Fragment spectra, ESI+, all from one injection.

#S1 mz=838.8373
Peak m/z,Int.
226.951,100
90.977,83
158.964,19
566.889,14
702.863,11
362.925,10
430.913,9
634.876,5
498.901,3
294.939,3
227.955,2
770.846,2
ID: Probably not a sample metabolite as such: salt cluster ion, C12H8O20F6Na11+. Elutes at 45 s.

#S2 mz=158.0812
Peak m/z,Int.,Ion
98.060,100,C5H8NO+ loss of C2H4O2
95.050,90,C6H7O+ loss of CH5NO2
140.070,44,C7H10NO2+ loss of H2O
95.086,32,
53.040,32,C4H5+ loss of C3H7NO3
141.000,31,
105.045,30,
70.066,25,C4H8N+ loss of C3H4O3
115.050,14,
125.002,14,
140.144,12,
84.081,10,C5H10N+ loss of C2H2O3
67.055,8,C5H7+ loss of C2H5NO3
97.008,8,
112.076,7,C6H10NO+ loss of CH2O2
77.039,7,C6H5+ loss of CH7NO3
158.083,7,precursor
55.935,7,
ID: Ion C7H12NO3+, likely [M+H]+ of C7H11NO3; structure open. Elutes at 74 s.

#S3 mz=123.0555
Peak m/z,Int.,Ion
123.055,100,precursor
80.050,37,C5H6N+ loss of HNCO
96.045,19,C5H6NO+ loss of HCN
94.066,11,
81.071,10,
79.055,10,
105.070,7,
56.966,7,
67.055,7,C5H7+ loss of CN2O
62.930,3,
88.023,3,
95.049,3,
106.065,3,
112.040,3,
79.019,3,C5H3O+ loss of CH4N2
95.086,2,
100.025,2,
55.055,2,C4H7+ loss of C2N2O
ID: [M+H]+ of C6H6N2O; probably Nicotinamide, NC(=O)c1cccnc1 or a near isomer. Likely class: Pyridines and derivatives. Elutes at 119 s.
Ranked candidates for C6H6N2O [M+H]+: Nicotinamide, NC(=O)c1cccnc1, p=0.45 | none of these, p=0.55

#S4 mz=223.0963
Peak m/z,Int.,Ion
149.023,100,C8H5O3+ loss of C4H10O
177.055,21,C10H9O3+ loss of C2H6O
159.969,20,
91.055,18,C7H7+ loss of C5H8O4
93.070,17,C7H9+ loss of C5H6O4
165.055,16,C9H9O3+ loss of C3H6O
58.066,12,
141.959,11,
113.964,11,
121.028,10,C7H5O2+ loss of C5H10O2
79.055,10,C6H7+ loss of C6H8O4
150.027,9,
131.974,8,
95.050,7,C6H7O+ loss of C6H8O3
72.938,7,
56.943,7,
69.046,7,
87.045,7,C4H7O2+ loss of C8H8O2
ID: Ion C12H15O4+, likely [M+H]+ of C12H14O4; structure open. Elutes at 143 s.
Ranked candidates for C12H14O4 [M+H]+: Diethyl phthalate, CCOC(=O)c1ccccc1C(=O)OCC, p=0.26 | Monobutyl phthalate, CCCCOC(=O)c1ccccc1C(=O)O, p=0.08 | none of these, p=0.66

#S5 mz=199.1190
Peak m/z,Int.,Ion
143.056,100,C4H7N4O2+ loss of C4H8
57.071,59,C4H9+ loss of C4H6N4O2
55.055,57,C4H7+ loss of C4H8N4O2
69.071,38,C5H9+ loss of C3H6N4O2
83.086,20,C6H11+ loss of C2H4N4O2
55.935,17,
79.055,15,C6H7+ loss of C2H8N4O2
81.071,14,C6H9+ loss of C2H6N4O2
128.951,13,
146.961,10,
91.055,6,
140.072,6,
95.049,6,C6H7O+ loss of C2H8N4O
97.102,5,
55.019,5,C3H3O+ loss of C5H12N4O
199.119,5,precursor
93.070,5,
72.081,4,C4H10N+ loss of C4H5N3O2
ID: Ion C8H15N4O2+, likely [M+H]+ of C8H14N4O2; structure open. Elutes at 170 s.

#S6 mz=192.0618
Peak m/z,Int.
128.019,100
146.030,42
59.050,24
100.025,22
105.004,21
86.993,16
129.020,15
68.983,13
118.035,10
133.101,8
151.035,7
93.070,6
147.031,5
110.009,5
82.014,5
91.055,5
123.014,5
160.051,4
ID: By mass alone: 93.070 C7H9+. Formula: undetermined. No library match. Elutes at 199 s.

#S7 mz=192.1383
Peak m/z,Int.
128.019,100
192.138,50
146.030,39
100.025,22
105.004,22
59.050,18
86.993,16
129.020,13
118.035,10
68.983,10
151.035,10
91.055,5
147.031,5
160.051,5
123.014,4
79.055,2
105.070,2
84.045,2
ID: Tentative composition C12H18NO+. The call may need more than this one scan. Some main peaks are unassigned, so the spectrum may be mixed. Elutes at 247 s.

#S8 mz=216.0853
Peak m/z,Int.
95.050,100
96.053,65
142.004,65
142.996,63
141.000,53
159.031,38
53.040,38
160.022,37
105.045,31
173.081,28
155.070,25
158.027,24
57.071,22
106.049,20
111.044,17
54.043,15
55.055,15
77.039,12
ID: Precursor loses HNCO to 173.081, C4H8 to 160.022. By mass alone: 155.070 C8H11O3+, 111.044 C6H7O2+, 105.045 C6H5N2+, 95.050 C6H7O+, 77.039 C6H5+. Formula: undetermined. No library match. Elutes at 265 s.

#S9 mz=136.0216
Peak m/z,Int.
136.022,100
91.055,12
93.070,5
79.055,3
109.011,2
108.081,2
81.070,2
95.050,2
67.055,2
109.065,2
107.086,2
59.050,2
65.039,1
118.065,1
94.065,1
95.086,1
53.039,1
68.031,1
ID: Tentative composition C7H6NS+. Elutes at 290 s.

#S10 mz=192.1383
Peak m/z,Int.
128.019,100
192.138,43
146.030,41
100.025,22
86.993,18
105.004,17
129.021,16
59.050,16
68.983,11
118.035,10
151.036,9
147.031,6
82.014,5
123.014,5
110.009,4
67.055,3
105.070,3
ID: Tentative composition C12H18NO+. The call may need more than this one scan. Some main peaks are unassigned, so the spectrum may be mixed. Elutes at 343 s.

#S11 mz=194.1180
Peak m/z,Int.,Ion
194.117,100,precursor
135.044,59,C8H7O2+ loss of C3H9N
89.060,57,
107.049,35,C7H7O+ loss of C4H9NO
98.060,30,C5H8NO+ loss of C6H8O
130.017,28,
81.070,27,C6H9+ loss of C5H7NO2
58.066,26,C3H8N+ loss of C8H8O2
67.055,24,C5H7+ loss of C6H9NO2
70.066,22,C4H8N+ loss of C7H8O2
129.021,21,
79.055,19,C6H7+ loss of C5H9NO2
93.070,18,C7H9+ loss of C4H7NO2
84.081,17,C5H10N+ loss of C6H6O2
55.055,16,C4H7+ loss of C7H9NO2
133.086,13,
95.086,12,C7H11+ loss of C4H5NO2
84.045,11,C4H6NO+ loss of C7H10O
ID: Tentative composition C11H16NO2+. The call may need more than this one scan. Elutes at 381 s.

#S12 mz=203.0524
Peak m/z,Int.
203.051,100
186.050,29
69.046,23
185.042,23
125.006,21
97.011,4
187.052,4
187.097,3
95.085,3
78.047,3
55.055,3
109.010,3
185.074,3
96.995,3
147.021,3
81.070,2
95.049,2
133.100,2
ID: Precursor loses H2O to 185.042, C6H6 to 125.006. Formula: undetermined. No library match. Elutes at 407 s.

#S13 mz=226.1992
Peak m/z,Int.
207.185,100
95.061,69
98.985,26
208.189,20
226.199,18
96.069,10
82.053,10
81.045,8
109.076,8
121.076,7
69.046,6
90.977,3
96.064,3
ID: Ion C13H25N2O+, likely [M+H]+ of C13H24N2O; structure open. The selected precursor is its M+1 isotope peak. Elutes at 584 s.

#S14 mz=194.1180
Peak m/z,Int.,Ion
194.117,100,precursor
135.044,64,C8H7O2+ loss of C3H9N
89.060,57,
107.049,39,C7H7O+ loss of C4H9NO
130.017,28,
58.066,27,C3H8N+ loss of C8H8O2
70.066,27,C4H8N+ loss of C7H8O2
81.071,26,C6H9+ loss of C5H7NO2
67.055,24,C5H7+ loss of C6H9NO2
98.060,24,C5H8NO+ loss of C6H8O
129.021,20,
95.086,19,C7H11+ loss of C4H5NO2
93.070,19,C7H9+ loss of C4H7NO2
84.081,19,C5H10N+ loss of C6H6O2
79.055,16,C6H7+ loss of C5H9NO2
71.953,12,
133.086,11,
84.045,11,C4H6NO+ loss of C7H10O
ID: Tentative composition C11H16NO2+. The call may need more than this one scan. Elutes at 643 s.

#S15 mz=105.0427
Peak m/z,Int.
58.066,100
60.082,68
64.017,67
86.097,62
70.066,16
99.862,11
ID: Formula: undetermined. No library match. Elutes at 746 s.

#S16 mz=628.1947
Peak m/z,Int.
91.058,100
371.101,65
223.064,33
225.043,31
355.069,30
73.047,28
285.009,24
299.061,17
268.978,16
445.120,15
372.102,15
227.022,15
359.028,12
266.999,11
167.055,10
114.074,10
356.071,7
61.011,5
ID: Reads as siloxane background ion. Elutes at 757 s.

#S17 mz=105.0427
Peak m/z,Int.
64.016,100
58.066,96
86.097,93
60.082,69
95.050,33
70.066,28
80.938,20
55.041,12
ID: Formula: undetermined. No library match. Elutes at 774 s.

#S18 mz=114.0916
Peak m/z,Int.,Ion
55.055,100,C4H7+ loss of C2H5NO
69.071,67,C5H9+ loss of CH3NO
114.092,32,precursor
97.102,20,
58.066,13,C3H8N+ loss of C3H4O
ID: [M+H]+ of C6H11NO, probably Caprolactam, OC1=NCCCCC1. Elutes at 792 s.
Ranked candidates for C6H11NO [M+H]+: Caprolactam, OC1=NCCCCC1, p=0.79 | none of these, p=0.21

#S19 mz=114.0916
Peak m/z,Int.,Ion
114.092,100,precursor
69.071,17,C5H9+ loss of CH3NO
55.055,16,C4H7+ loss of C2H5NO
79.055,9,C6H7+ loss of H2O + NH3
96.081,6,C6H10N+ loss of H2O
97.102,3,
58.066,3,C3H8N+ loss of C3H4O
72.081,2,C4H10N+ loss of C2H2O
97.065,2,C6H9O+ loss of NH3
68.050,1,C4H6N+ loss of C2H6O
67.055,1,C5H7+ loss of CH5NO
86.061,1,C4H8NO+ loss of C2H4
55.019,1,C3H3O+ loss of C3H9N
72.938,1,
70.066,1,C4H8N+ loss of C2H4O
71.087,1,
86.097,1,
83.061,1,
ID: [M+H]+ of C6H11NO; probably Caprolactam, OC1=NCCCCC1 or a near isomer. Elutes at 900 s.
Ranked candidates for C6H11NO [M+H]+: Caprolactam, OC1=NCCCCC1, p=0.35 | Cyclohexanone oxime, ON=C1CCCCC1, p=0.07 | none of these, p=0.58

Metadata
Organism listed for the study: Water
Study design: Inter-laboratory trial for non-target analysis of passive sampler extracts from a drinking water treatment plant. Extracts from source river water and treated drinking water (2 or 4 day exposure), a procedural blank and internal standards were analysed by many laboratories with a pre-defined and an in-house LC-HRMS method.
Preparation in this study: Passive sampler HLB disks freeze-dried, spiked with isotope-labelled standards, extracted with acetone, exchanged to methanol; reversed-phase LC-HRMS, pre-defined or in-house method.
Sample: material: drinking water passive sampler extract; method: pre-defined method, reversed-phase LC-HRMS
Keywords: Network
